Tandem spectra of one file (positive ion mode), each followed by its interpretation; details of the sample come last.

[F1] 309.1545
81.0452;15 <C4H5N2+>
100.1122;3 <C6H14N+>
107.0611;3 <C6H7N2+>
122.0714;18 <C6H8N3+>
123.0784;9 <C6H9N3+•>
124.0869;3 <C6H10N3+>
137.0812;3
148.0394;2 <C8H6NO2+>
148.0883;2
149.0829;2
163.0872;2 <C9H11N2O+>
165.1135;12 <C8H13N4+>
178.1096;5 <C10H14N2O+•>
192.0662;2 <C10H10NO3+>
265.1558;5
279.1451;29 <C13H19N4O3+ loss of CH2O>
280.1521;2
309.1554;100 <precursor>
ID: Tentative composition C14H21N4O4+. Elutes at 1.8 min.

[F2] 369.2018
72.0807;3
92.0502;2
100.1122;65 <C6H14N+>
101.1150;3
120.0445;85 <C7H6NO+>
121.0468;4
162.0546;2
164.0710;13 <C9H10NO2+>
252.0864;100 <C12H14NO5+>
253.0895;9
296.1127;11 <C14H18NO6+ loss of C4H11N>
369.2015;50 <precursor>
ID: [M+H]+ of C18H28N2O6, probably CCN(CC)CCOC(=O)c1ccc(NC2OCC(O)C(O)C2O)cc1. Elutes at 1.8 min.
Chance of each structure for C18H28N2O6 [M+H]+: CCN(CC)CCOC(=O)c1ccc(NC2OCC(O)C(O)C2O)cc1 (0.72) | other (0.28)

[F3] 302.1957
81.0702;10 <C6H9+>
84.0810;12 <C5H10N+>
102.0915;100 <C5H12NO+>
103.0952;3
123.1171;23 <C9H15+>
128.1067;4 <C7H14NO+>
223.9423;3
302.1955;69 <precursor>
ID: [M+H]+ of C15H27NO5; best candidate, uncertain: CC1(C)CC(OC(=O)CCC(=O)O)CC(C)(C)N1CCO. Elutes at 1.9 min.
Chance of each structure for C15H27NO5 [M+H]+: CC1(C)CC(OC(=O)CCC(=O)O)CC(C)(C)N1CCO (0.65) | CC1(C)CC(O)CC(C)(C)N1CCOC(=O)CCC(=O)O (0.05) | CCON1C(C)(C)CC(OC(=O)CCC(=O)O)CC1(C)C (0.04) | CC(O)N1C(C)(C)CC(OC(=O)CCC(=O)O)CC1(C)C (0.03) | other (0.23)

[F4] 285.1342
81.0445;6 <C4H5N2+>
82.0527;14
83.0602;14 <C4H7N2+>
91.0534;2
93.0449;12 <C5H5N2+>
95.0597;2
103.0536;7 <C8H7+>
110.0711;74 <C5H8N3+>
111.0740;3
120.0805;24 <C8H10N+>
121.0844;2
138.0655;2
166.0607;12 <C7H8N3O2+>
212.1176;15 <C13H14N3+ loss of C2H3NO2>
257.1393;20 <C14H17N4O+ loss of CO>
258.1412;3
268.1076;6 <C15H14N3O2+ loss of NH3>
285.1341;100 <precursor>
ID: Likely CYCLO(-HIS-PHE), O=C1NC(Cc2cnc[nH]2)C(=O)NC1Cc1ccccc1 or a close isomer (C15H16N4O2, [M+H]+). Likely class: Carboxylic acids and derivatives. Elutes at 1.9 min.
Chance of each structure: CYCLO(-HIS-PHE), O=C1NC(Cc2cnc[nH]2)C(=O)NC1Cc1ccccc1 as [M+H]+ (0.71) | Phe-his, NC(Cc1ccccc1)C(=O)NC(Cc1cnc[nH]1)C(=O)O as [M+H-H2O]+ (0.09) | other (0.20)

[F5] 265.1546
72.0812;3
92.0495;22 <C6H6N+>
100.1122;100 <C6H14N+>
101.1157;5
110.0601;3
120.0444;34 <C7H6NO+>
121.0287;24 <C7H5O2+>
148.0394;53 <C8H6NO2+>
149.0428;4
192.0656;95 <C10H10NO3+ loss of C4H11N>
193.0689;10
265.1541;15 <precursor>
ID: [M+H]+ of C14H20N2O3; best candidate, uncertain: 2-(diethylamino)ethyl 4-formamidobenzoate, CCN(CC)CCOC(=O)c1ccc(NC=O)cc1. Elutes at 2.7 min.
Chance of each structure for C14H20N2O3 [M+H]+: 2-(diethylamino)ethyl 4-formamidobenzoate, CCN(CC)CCOC(=O)c1ccc(NC=O)cc1 (0.68) | other (0.32)

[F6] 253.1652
81.0455;36 <C4H5N2+>
110.0965;3 <C7H12N+>
122.0716;5 <C6H8N3+>
123.0794;4 <C8H11O+>
130.0679;3
139.0977;17 <C6H11N4+>
207.1603;7 <C11H19N4+ loss of CH2O2>
253.1652;100 <precursor>
ID: Tentative composition C12H21N4O2+. Elutes at 2.8 min.

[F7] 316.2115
84.0810;4 <C5H10N+>
85.0644;6 <C5H9O+>
87.0440;2
99.0441;17 <C5H7O2+>
102.0906;3
115.0393;7 <C5H7O3+>
159.0656;7 <C7H11O4+>
176.0916;21 <C7H14NO4+>
216.1227;74 <C10H18NO4+>
217.1261;6
316.2115;100 <precursor>
ID: [M+H]+ of C16H29NO5; best candidate, uncertain: COC(=O)CCC(=O)OCCN1C(C)(C)CC(O)CC1(C)C. Elutes at 2.8 min.
Chance of each structure for C16H29NO5 [M+H]+: COC(=O)CCC(=O)OCCN1C(C)(C)CC(O)CC1(C)C (0.65) | C=C(CC(=O)OC)OOCCN1C(C)(C)CC(O)CC1(C)C (0.06) | COC(=O)CCC(=O)OCCN1C(C)(C)CCC(O)C1(C)C (0.03) | other (0.26)

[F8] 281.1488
120.0822;1
131.0600;2 <C8H7N2+>
132.0690;6 <C8H8N2+•>
145.0748;1
147.0909;48 <C9H11N2+>
148.0937;3
159.0893;1
281.1487;100 <precursor>
ID: Tentative composition C14H21N2O4+. Elutes at 2.9 min.
Chance of each structure for C14H20N2O4 [M+H]+: Cc1cc2ncn(CC(O)C(O)C(O)CO)c2cc1C (in silico) (0.19) | other (0.81)

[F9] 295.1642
120.0816;9 <C8H10N+>
130.1584;6
146.0840;3
147.0888;2
160.0942;3
161.1069;38 <C10H13N2+>
162.1094;3
163.0924;2
206.0822;3
295.1646;100 <precursor>
ID: Tentative composition C15H23N2O4+. Elutes at 3.2 min.

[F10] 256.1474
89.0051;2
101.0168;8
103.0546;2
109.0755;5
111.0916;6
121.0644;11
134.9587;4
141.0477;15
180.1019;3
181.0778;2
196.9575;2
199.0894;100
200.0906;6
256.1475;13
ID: By mass alone: 111.0916 C6H11N2+, 109.0755 C6H9N2+. Tentative formulas, best first: C12H22N3OS+, score 0.29. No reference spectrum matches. Elutes at 3.2 min.

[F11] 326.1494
124.0763;13 <C7H10NO+>
130.0648;9 <C9H8N+>
130.1602;5
132.0449;15 <C8H6NO+>
134.0599;100 <C8H8NO+>
150.0561;10
152.0707;74 <C8H10NO2+>
153.0738;6
157.0755;9 <C10H9N2+>
158.0585;11 <C10H8NO+>
169.0962;6 <C8H13N2O2+>
173.0718;8
175.0878;23
177.1001;8
193.0989;10
195.1106;21
308.1396;5 <C18H18N3O2+ loss of H2O>
326.1495;18 <precursor>
ID: Ion C18H20N3O3+, likely [M+H]+ of C18H19N3O3; structure open. Elutes at 3.3 min.

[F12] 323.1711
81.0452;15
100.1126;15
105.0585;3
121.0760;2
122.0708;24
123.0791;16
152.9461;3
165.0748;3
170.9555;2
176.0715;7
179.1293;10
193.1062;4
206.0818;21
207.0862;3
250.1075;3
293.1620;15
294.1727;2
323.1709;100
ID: Losses from the precursor: CH2O to 293.1620. By mass alone: 100.1126 C6H14N+, 81.0452 C4H5N2+. Formula: undetermined. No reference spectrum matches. Elutes at 3.3 min.

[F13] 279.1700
92.0485;3
100.1115;100 <C6H14N+>
101.1163;6
120.0437;82 <C7H6NO+>
121.0275;10 <C7H5O2+>
121.0484;8
147.0915;9 <C9H11N2+>
148.0948;4
162.0545;42 <C9H8NO2+>
164.0712;5 <C9H10NO2+>
192.0749;3
206.0797;63 <C11H12NO3+ loss of C4H11N>
207.0838;4
279.1715;15 <precursor>
ID: [M+H]+ of C15H22N2O3; best candidate, uncertain: 2-(diethylamino)ethyl 4-acetamidobenzoate, CCN(CC)CCOC(=O)c1ccc(NC(C)=O)cc1. Elutes at 3.4 min.
Chance of each structure for C15H22N2O3 [M+H]+: 2-(diethylamino)ethyl 4-acetamidobenzoate, CCN(CC)CCOC(=O)c1ccc(NC(C)=O)cc1 (0.55) | other (0.45)

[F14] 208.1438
108.0681;12 <C6H8N2+•>
109.0755;3
110.0829;2
120.0442;12 <C7H6NO+ loss of C4H12N2>
121.0770;3
125.0735;3
130.1584;73
131.1633;5
133.0767;7 <C8H9N2+ loss of C3H9NO>
149.1070;100 <C9H13N2+ loss of C2H5NO>
150.1104;8
163.1215;4 <C10H15N2+ loss of CH3NO>
166.1329;3
208.1438;11 <precursor>
ID: Ion C11H18N3O+, likely [M+H]+ of C11H17N3O; structure open. Elutes at 3.7 min.

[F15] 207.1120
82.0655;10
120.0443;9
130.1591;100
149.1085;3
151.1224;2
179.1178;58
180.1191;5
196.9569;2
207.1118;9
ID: Tentative composition C11H15N2O2+. Some main peaks are unassigned, so the spectrum may be mixed. Elutes at 3.8 min.

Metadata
Organism: Streptomyces sp. BRA-346
Acquired on: ESI-qQTOF Impact II
Study design: Streptomyces sp. BRA-346 was cultured in A1 medium with or without chemical elicitors to induce epoxyketone peptide production. Crude ethyl acetate extracts and 50% methanol C8 fractions were compared by UPLC-MS/MS and molecular networking.
Dose: 100 uM
Medium: A1 medium
Treatment: procaine
Title: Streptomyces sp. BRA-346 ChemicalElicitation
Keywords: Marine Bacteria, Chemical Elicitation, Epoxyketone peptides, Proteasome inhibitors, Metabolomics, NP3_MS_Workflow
